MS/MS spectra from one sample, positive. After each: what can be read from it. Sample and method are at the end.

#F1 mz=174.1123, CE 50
55.550[0.080]
56.731[0.080]
80.867[0.085]
84.081[0.633] C5H10N+ (C3H6O3 lost)
99.761[0.082]
120.557[0.086]
128.107[0.314] C7H14NO+ (CH2O2 lost)
174.112[1.000] precursor
Annotation: Ion C8H16NO3+, likely [M+H]+ of C8H15NO3; structure open. A better scan would help confirm this. Confidence 0.91. It comes off at 7.1 min.
Ranked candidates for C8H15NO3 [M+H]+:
  2-amino-8-oxooctanoic acid, NC(CCCCCC=O)C(=O)O (0.07)
  O=C(O)C(O)CC1CCCCN1 (in silico) (0.05)
  other (0.88)

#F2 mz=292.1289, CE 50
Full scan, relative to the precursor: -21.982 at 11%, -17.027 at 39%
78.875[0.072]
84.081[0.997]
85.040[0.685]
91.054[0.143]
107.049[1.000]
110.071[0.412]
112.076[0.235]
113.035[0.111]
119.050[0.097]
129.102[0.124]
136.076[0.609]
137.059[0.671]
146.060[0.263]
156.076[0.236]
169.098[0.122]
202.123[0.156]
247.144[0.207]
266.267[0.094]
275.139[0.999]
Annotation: Fragments with one fitting formula: 156.076 C6H10N3O2+, 137.059 C8H9O2+, 136.076 C8H10NO+, 129.102 C6H13N2O+, 112.076 C6H10NO+, 110.071 C5H8N3+, 107.049 C7H7O+, 91.054 C7H7+, 85.040 C3H5N2O+, 84.081 C5H10N+. It comes off at 7.4 min.

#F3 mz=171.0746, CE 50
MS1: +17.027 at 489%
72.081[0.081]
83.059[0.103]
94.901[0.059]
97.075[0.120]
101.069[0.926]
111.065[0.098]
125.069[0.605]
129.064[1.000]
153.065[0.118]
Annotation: Precursor loses H2O to 153.065, C2H2O to 129.064, CH2O2 to 125.069, C2H2O3 to 97.075. Fragments with one fitting formula: 72.081 C4H10N+. It comes off at 7.5 min.

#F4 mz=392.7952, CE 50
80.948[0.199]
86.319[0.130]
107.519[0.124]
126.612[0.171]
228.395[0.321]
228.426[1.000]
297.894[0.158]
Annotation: Reads as inorganic or metal-containing ion. A better scan would help confirm this. Confidence 0.78. It comes off at 8.2 min.

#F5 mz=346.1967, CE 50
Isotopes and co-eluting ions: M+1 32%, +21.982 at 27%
70.065[0.204] C4H8N+
71.068[0.083]
72.081[1.000] C4H10N+
80.913[0.077]
84.081[0.137] C5H10N+
86.096[0.346] C5H12N+
150.166[0.070]
171.149[0.163] C9H19N2O+
203.177[0.075]
Annotation: Ion C15H28N3O6+, likely [M+H]+ of C15H27N3O6; structure open. Confidence 0.84. It comes off at 8.8 min.

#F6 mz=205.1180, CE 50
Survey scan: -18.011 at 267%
48.788[0.109]
60.044[1.000] C2H6NO+
60.081[0.096] C3H10N+
72.081[0.542] C4H10N+
79.322[0.103]
Annotation: Ion formula C8H17N2O4+; adduct and structure open. Class: Carboxylic acids and derivatives. Confidence 0.99. It comes off at 9.0 min.

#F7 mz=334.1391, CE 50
64.983[0.030]
70.065[1.000] C4H8N+
146.060[0.704] C9H8NO+
158.060[0.079] C10H8NO+
237.086[0.107] C11H13N2O4+ (C5H7NO lost)
Annotation: Ion C16H20N3O5+, likely [M+H]+ of C16H19N3O5; structure open. Confidence 0.87. It comes off at 9.0 min.
Ranked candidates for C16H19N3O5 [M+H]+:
  O=C(O)C(CC1(O)C(=O)Nc2ccccc21)NC(=O)C1CCCN1 (in silico) (0.16)
  other (0.84)

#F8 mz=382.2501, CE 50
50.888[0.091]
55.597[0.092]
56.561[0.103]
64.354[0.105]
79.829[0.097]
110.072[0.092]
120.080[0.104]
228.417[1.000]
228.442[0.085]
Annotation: Best ion formula, uncertain: C17H34N4NaO4+. What was isolated is the M+1 isotope of that ion. It comes off at 9.1 min.

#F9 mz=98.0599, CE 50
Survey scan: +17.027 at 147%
40.648[0.065]
44.776[0.073]
55.018[1.000] C3H3O+ (C2H5N lost)
70.065[0.313] C4H8N+ (CO lost)
90.283[0.060]
94.772[0.062]
98.060[0.404] precursor
Annotation: Ion formula C5H8NO+; adduct and structure open. Confidence 0.99. It comes off at 9.2 min.

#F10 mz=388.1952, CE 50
55.054[0.104] C4H7+
60.056[0.242]
70.065[0.698] C4H8N+
71.069[0.163]
72.081[0.879] C4H10N+
73.084[0.171]
84.081[0.046] C5H10N+
86.096[1.000] C5H12N+
87.100[0.306]
96.042[0.052] C3H7NNaO+
112.087[0.068] C5H10N3+
115.087[0.062] C5H11N2O+
116.071[0.151] C5H10NO2+
117.074[0.065]
124.037[0.120] C4H7NNaO2+
130.098[0.076] C5H12N3O+
142.097[0.044] C6H12N3O+
158.093[0.138] C6H12N3O2+
159.096[0.068]
175.119[0.403] C6H15N4O2+
176.123[0.205]
178.059[0.142] C6H9N3NaO2+
185.164[0.101] C10H21N2O+
186.168[0.159]
188.036[0.100]
195.110[0.574] C8H16N2NaO2+
197.091[0.073] C9H13N2O3+
223.105[0.055] C9H16N2NaO3+
241.117[0.103]
251.136[0.113] C11H20N2NaO3+
258.163[0.052]
280.127[0.336] C11H19N3NaO4+
280.162[0.060]
289.206[0.098]
324.152[0.499]
353.238[0.065]
Annotation: [M+Na]+ of C17H27N5O4; a weak lead is CCC(C)C(NC(=O)C1CCCN1)C(=O)NC(Cc1cnc[nH]1)C(=O)O or something close to it. This ion alone may not settle the call. Confidence 0.50. The spectrum may be mixed. It comes off at 9.4 min.

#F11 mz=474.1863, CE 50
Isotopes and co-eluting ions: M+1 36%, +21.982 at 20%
56.050[0.056] C3H6N+
70.065[0.193] C4H8N+
84.081[0.188] C5H10N+
86.097[0.157] C5H12N+
91.054[0.113] C7H7+
119.049[0.106] C8H7O+
129.102[0.079] C6H13N2O+
136.076[1.000] C8H10NO+
287.827[0.055]
299.140[0.082]
Annotation: [M+H]+ of C23H27N3O8; a weak lead is Tyr-Tyr-Glu, NC(Cc1ccc(O)cc1)C(=O)NC(Cc1ccc(O)cc1)C(=O)NC(CCC(=O)O)C(=O)O or something close to it. Confidence 0.52. It comes off at 9.4 min.
Ranked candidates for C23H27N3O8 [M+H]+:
  Tyr-Tyr-Glu, NC(Cc1ccc(O)cc1)C(=O)NC(Cc1ccc(O)cc1)C(=O)NC(CCC(=O)O)C(=O)O (0.21)
  Tyr-Glu-Tyr, NC(Cc1ccc(O)cc1)C(=O)NC(CCC(=O)O)C(=O)NC(Cc1ccc(O)cc1)C(=O)O (0.03)
  other (0.76)

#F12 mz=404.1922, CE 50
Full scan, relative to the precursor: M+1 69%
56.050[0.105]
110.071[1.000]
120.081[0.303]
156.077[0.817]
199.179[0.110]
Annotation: Fragments with one fitting formula: 156.077 C6H10N3O2+, 120.081 C8H10N+, 110.071 C5H8N3+, 56.050 C3H6N+. It comes off at 9.9 min.

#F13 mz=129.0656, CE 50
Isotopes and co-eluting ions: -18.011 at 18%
56.050[0.090] C3H6N+ (C2H3NO2 lost)
72.081[0.058]
83.061[0.084] C4H7N2+ (CH2O2 lost)
84.044[1.000] C4H6NO+ (CH3NO lost)
84.081[0.452]
129.066[0.054] precursor
Annotation: Ion formula C5H9N2O2+; adduct and structure open. Class: Carboxylic acids and derivatives. Confidence 1.00. It comes off at 9.9 min.
Ranked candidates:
  Glutamine, NC(=O)CCC(N)C(=O)O as [M+H-H2O]+ (0.30)
  Pyroglutamic acid amide, NC(=O)C1CCC(=O)N1 as [M+H]+ (0.06)
  Isoglutamine, NC(=O)C(N)CCC(=O)O as [M+H-H2O]+ (0.05)
  other (0.59)

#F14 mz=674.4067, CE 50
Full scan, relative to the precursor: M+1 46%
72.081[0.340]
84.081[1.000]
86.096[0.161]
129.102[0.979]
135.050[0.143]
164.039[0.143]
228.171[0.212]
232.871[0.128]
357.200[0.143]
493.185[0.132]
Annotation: Fragments with one fitting formula: 129.102 C6H13N2O+, 86.096 C5H12N+, 84.081 C5H10N+, 72.081 C4H10N+. It comes off at 10.1 min.

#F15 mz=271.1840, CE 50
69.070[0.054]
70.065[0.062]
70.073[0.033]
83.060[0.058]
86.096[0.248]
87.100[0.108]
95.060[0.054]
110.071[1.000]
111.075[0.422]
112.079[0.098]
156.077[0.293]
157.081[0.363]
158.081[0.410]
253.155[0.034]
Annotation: Best ion formula, uncertain: C13H24N3O3+. What was isolated is the M+1 isotope of that ion. Confidence 0.58. The spectrum may be mixed. It comes off at 10.3 min.

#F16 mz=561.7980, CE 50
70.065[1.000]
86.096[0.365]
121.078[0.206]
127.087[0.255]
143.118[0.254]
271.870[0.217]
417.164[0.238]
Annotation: Fragments with one fitting formula: 143.118 C7H15N2O+, 127.087 C6H11N2O+, 86.096 C5H12N+, 70.065 C4H8N+. It comes off at 10.3 min.

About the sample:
Organism or sample type: Escherichia coli
Acquired on: Thermo Orbitrap Exploris 240
Material: culture supernatant
Time: 4 h
Strain: clinical isolate
Treatment: untreated growth control
Dataset: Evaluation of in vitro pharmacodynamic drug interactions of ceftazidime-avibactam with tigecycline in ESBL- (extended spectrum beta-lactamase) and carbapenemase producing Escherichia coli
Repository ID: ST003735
